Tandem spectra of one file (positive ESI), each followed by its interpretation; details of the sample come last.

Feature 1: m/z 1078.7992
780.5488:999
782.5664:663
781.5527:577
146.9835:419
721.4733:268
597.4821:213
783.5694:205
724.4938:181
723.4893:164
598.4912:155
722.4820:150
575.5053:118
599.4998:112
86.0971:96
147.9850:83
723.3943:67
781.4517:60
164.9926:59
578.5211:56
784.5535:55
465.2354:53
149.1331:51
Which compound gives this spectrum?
By mass alone: 149.1331 C11H17+, 86.0971 C5H12N+. It comes off at 4.9 min.

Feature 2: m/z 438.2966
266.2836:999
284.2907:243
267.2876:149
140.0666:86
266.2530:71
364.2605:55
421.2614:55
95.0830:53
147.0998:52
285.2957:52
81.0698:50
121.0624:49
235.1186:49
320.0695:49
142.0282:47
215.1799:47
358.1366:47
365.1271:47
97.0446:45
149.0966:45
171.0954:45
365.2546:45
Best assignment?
A weak lead: LPE O-16:1, C21H44NO6P, [M+H]+. A better scan would help confirm this. It comes off at 3.7 min.
Annotated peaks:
364.2605 C18H39NO4P+
266.2836 C18H36N+
215.1799 C16H23+
149.0966 C10H13O+
81.0698 C6H9+

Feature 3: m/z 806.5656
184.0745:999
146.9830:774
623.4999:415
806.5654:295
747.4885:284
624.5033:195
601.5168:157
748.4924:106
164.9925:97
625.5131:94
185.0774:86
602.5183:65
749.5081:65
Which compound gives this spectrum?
Ion formula probably C44H82NNaO8P+. It comes off at 5.4 min.
Annotated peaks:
806.5654 precursor
749.5081 C41H75NaO8P+
164.9925 C2H7NaO5P+
146.9830 C2H5NaO4P+

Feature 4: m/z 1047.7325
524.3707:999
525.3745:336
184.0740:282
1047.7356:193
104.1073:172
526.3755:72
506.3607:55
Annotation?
Composition C52H109N2O14P2+; not identified further. Some main peaks are unassigned, so the spectrum may be mixed. It comes off at 4.3 min.

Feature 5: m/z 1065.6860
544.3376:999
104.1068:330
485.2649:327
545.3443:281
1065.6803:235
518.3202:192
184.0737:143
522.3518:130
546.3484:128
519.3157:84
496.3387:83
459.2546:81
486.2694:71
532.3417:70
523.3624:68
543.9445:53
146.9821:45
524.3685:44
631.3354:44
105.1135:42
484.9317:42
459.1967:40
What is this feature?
Composition C52H104N2NaO14P2+; not identified further. Some main peaks are unassigned, so the spectrum may be mixed. It comes off at 3.8 min.

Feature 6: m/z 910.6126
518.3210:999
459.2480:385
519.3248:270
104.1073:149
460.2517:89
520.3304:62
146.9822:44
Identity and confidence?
Ion formula probably C48H90NNaO11P+. This ion alone may not settle the call. It comes off at 3.5 min.
Annotated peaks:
518.3210 C24H50NNaO7P+
146.9822 C2H5NaO4P+
104.1073 C5H14NO+

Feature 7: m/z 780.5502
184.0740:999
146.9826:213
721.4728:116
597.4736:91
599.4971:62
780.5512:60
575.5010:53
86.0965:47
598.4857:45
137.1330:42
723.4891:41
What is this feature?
Ion formula probably C42H80NNaO8P+. It comes off at 4.8 min.
Annotated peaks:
780.5512 precursor
146.9826 C2H5NaO4P+
137.1330 C10H17+
86.0965 C5H12N+

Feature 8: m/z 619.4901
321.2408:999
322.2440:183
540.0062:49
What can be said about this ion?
Ion formula probably C36H68NaO6+. It comes off at 4.7 min.

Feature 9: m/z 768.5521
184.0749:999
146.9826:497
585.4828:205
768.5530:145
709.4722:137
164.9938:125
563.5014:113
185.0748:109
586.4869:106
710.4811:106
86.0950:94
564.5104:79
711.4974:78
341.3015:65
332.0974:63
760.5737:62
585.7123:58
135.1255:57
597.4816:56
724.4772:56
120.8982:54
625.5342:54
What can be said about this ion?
Ion formula probably C43H79NO8P+. It comes off at 5.1 min.
Annotated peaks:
768.5530 precursor
711.4974 C40H72O8P+
710.4811 C39H69NO8P+
625.5342 C38H74O4P+
586.4869 C37H64NO4+
564.5104 C32H71NO4P+
563.5014 C36H67O4+

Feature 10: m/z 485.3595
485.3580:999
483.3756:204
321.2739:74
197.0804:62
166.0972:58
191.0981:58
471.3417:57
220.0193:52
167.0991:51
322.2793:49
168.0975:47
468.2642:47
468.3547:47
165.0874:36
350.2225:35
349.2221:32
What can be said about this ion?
Ion formula probably C29H50NaO4+. This ion alone may not settle the call. It comes off at 5.6 min.

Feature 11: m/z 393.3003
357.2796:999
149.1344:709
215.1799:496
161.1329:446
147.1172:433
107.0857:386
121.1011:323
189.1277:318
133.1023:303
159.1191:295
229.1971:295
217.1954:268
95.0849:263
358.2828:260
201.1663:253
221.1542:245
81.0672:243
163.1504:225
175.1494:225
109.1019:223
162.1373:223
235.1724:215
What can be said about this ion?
[M+H]+ of C24H40O4; a weak lead is Deoxycholic acid, CC(CCC(=O)O)C1CCC2C3CCC4CC(O)CCC4(C)C3CC(O)C12C or something close to it. It comes off at 3.4 min.
Possible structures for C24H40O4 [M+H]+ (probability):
Deoxycholic acid, CC(CCC(=O)O)C1CCC2C3CCC4CC(O)CCC4(C)C3CC(O)C12C: 0.36
Hyodeoxycholic acid, CC(CCC(=O)O)C1CCC2C3CC(O)C4CC(O)CCC4(C)C3CCC12C: 0.11
ChenoDeoxyCholic acid, CC(CCC(=O)O)C1CCC2C3C(O)CC4CC(O)CCC4(C)C3CCC12C: 0.11
CC(CCC(=O)O)C1CCC2C3CCC4CC(O)CCC4(C)C3C(O)CC12C: 0.04
not listed: 0.38
Annotated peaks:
357.2796 C24H37O2+
229.1971 C17H25+
221.1542 C14H21O2+
217.1954 C16H25+
215.1799 C16H23+
189.1277 C13H17O+
175.1494 C13H19+
161.1329 C12H17+
147.1172 C11H15+
133.1023 C10H13+
121.1011 C9H13+
109.1019 C8H13+
107.0857 C8H11+
95.0849 C7H11+

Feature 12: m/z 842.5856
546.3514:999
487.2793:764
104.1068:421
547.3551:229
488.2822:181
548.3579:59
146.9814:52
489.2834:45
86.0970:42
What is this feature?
Ion formula probably C46H85NO10P+. A better scan would help confirm this. It comes off at 4.3 min.
Annotated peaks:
104.1068 C5H14NO+
86.0970 C5H12N+

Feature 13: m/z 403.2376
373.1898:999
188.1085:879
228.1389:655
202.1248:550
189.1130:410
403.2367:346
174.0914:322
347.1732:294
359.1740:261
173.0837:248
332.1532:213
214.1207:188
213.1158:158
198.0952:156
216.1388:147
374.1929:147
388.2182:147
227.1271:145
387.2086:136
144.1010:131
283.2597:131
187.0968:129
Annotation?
Possibly a dimer of the ion at 202.1248. It comes off at 5.0 min.

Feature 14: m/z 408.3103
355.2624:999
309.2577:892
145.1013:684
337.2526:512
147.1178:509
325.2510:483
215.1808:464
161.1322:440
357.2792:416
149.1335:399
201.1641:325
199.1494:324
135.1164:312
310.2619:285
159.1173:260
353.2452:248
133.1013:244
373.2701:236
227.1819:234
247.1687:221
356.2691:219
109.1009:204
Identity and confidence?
Composition C24H42NO4+; not identified further. A better scan would help confirm this. It comes off at 3.1 min.
Annotated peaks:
355.2624 C24H35O2+
337.2526 C24H33O+
325.2510 C23H33O+
309.2577 C23H33+
247.1687 C16H23O2+
215.1808 C16H23+
201.1641 C15H21+
199.1494 C15H19+
161.1322 C12H17+
159.1173 C12H15+
149.1335 C11H17+
147.1178 C11H15+
145.1013 C11H13+
135.1164 C10H15+
133.1013 C10H13+
109.1009 C8H13+

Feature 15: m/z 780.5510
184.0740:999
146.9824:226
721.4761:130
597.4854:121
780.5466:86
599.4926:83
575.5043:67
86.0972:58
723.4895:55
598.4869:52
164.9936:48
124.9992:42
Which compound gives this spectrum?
Ion formula probably C42H80NNaO8P+. Likely class: Glycerophospholipids. It comes off at 4.9 min.
Annotated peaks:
780.5466 precursor
721.4761 C39H71NaO8P+
164.9936 C2H7NaO5P+
146.9824 C2H5NaO4P+
86.0972 C5H12N+

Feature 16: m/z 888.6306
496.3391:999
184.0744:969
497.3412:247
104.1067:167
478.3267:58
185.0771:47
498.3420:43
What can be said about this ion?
C48H91NO11P+; most likely C48H90NO11P as [M+H]+. No structure assigned. It comes off at 3.5 min.
Possible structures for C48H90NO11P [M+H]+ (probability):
CCCCCCCCCCCCCCCCCCCC(=O)OCC(COP(=O)([O-])OCC[N+](C)(C)C)OC(=O)CCCCCCC1C(O)CC(=O)C1C=CC(O)CCCCC: 0.04
CCCCCCCCCCCCCCCCCCCC(=O)OC(COC(=O)CCCCCCC1C(O)CC(=O)C1C=CC(O)CCCCC)COP(=O)([O-])OCC[N+](C)(C)C: 0.04
CCCCCCCCCCCCCCCC(=O)OCC(COP(=O)([O-])OCC[N+](C)(C)C)OC(=O)CCCCCCCCCCC1C(=O)CC(O)C1C=CC(O)CCCCC (in silico): 0.03
not listed: 0.89
Annotated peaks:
496.3391 C24H51NO7P+
184.0744 C5H15NO4P+
104.1067 C5H14NO+

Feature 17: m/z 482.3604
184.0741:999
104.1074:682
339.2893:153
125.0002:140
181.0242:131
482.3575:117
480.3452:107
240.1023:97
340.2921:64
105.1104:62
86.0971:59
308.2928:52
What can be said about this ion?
Probably LPC O-16:0, C24H52NO6P, as [M+H]+. It comes off at 3.7 min.
Annotated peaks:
482.3575 precursor
339.2893 C21H39O3+
184.0741 C5H15NO4P+
125.0002 C2H6O4P+
104.1074 C5H14NO+
86.0971 C5H12N+

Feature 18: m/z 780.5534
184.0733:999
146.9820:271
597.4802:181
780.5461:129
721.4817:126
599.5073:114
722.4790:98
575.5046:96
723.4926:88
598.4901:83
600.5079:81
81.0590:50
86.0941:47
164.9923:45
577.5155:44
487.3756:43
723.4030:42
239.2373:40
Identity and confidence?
Ion formula probably C42H80NNaO8P+. It comes off at 4.4 min.
Annotated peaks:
780.5461 precursor
723.4926 C39H73NaO8P+
722.4790 C38H70NNaO8P+
721.4817 C39H71NaO8P+
600.5079 C33H72NNaO4P+
239.2373 C16H31O+
164.9923 C2H7NaO5P+
146.9820 C2H5NaO4P+

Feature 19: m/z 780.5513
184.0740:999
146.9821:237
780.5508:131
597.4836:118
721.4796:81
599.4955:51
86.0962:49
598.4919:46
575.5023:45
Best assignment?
Ion formula probably C42H80NNaO8P+. Likely class: Glycerophospholipids. It comes off at 4.8 min.
Annotated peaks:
780.5508 precursor
721.4796 C39H71NaO8P+
598.4919 C33H70NNaO4P+
146.9821 C2H5NaO4P+
86.0962 C5H12N+

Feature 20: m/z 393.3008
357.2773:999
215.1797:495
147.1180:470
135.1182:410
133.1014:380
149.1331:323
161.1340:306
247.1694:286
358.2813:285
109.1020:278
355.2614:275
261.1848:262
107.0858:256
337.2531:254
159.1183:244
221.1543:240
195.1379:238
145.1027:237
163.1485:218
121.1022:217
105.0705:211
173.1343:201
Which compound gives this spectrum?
[M+H]+ of C24H40O4; a weak lead is Deoxycholic acid, CC(CCC(=O)O)C1CCC2C3CCC4CC(O)CCC4(C)C3CC(O)C12C or something close to it. It comes off at 3.3 min.
Possible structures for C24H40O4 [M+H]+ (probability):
Deoxycholic acid, CC(CCC(=O)O)C1CCC2C3CCC4CC(O)CCC4(C)C3CC(O)C12C: 0.37
Hyodeoxycholic acid, CC(CCC(=O)O)C1CCC2C3CC(O)C4CC(O)CCC4(C)C3CCC12C: 0.11
ChenoDeoxyCholic acid, CC(CCC(=O)O)C1CCC2C3C(O)CC4CC(O)CCC4(C)C3CCC12C: 0.11
CC(CCC(=O)O)C1CCC2C3CCC4CC(O)CCC4(C)C3C(O)CC12C: 0.04
not listed: 0.37
Annotated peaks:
357.2773 C24H37O2+
261.1848 C17H25O2+
247.1694 C16H23O2+
221.1543 C14H21O2+
215.1797 C16H23+
195.1379 C12H19O2+
173.1343 C13H17+
163.1485 C12H19+
161.1340 C12H17+
159.1183 C12H15+
149.1331 C11H17+
147.1180 C11H15+
145.1027 C11H13+
135.1182 C10H15+
133.1014 C10H13+
121.1022 C9H13+
109.1020 C8H13+
107.0858 C8H11+
105.0705 C8H9+

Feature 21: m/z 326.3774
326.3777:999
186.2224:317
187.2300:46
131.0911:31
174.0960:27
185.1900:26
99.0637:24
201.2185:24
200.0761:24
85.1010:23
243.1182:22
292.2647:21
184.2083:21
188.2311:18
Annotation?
Likely Didecyl-dimethylammonium, CCCCCCCCCC[N+](C)(C)CCCCCCCCCC or a close isomer (C22H48N, [M]+). It comes off at 5.3 min.
Possible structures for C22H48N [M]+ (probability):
Didecyl-dimethylammonium, CCCCCCCCCC[N+](C)(C)CCCCCCCCCC: 0.34
not listed: 0.66
Annotated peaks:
326.3777 precursor
186.2224 C12H28N+
85.1010 C6H13+

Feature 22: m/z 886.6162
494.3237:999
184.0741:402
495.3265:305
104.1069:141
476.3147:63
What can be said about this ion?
Ion formula probably C48H89NO11P+. A better scan would help confirm this. It comes off at 3.2 min.
Annotated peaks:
494.3237 C24H49NO7P+
184.0741 C5H15NO4P+
104.1069 C5H14NO+

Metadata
Source: Mus musculus
Instrument: impact
Sample: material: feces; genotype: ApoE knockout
Data set: ApoE-Knockout Mice Hypoxia Antibiotics
Keywords: Fecal, Mouse, Hypoxia
Repository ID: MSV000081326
